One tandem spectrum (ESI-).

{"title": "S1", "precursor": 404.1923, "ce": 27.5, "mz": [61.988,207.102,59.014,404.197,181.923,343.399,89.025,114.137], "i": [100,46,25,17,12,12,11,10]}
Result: Low-mass fragments fit 89.025 C3H5O3-, 59.014 C2H3O2-.

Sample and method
Study organism: Ardisia japonica
Instrument: Q Exactive
Title: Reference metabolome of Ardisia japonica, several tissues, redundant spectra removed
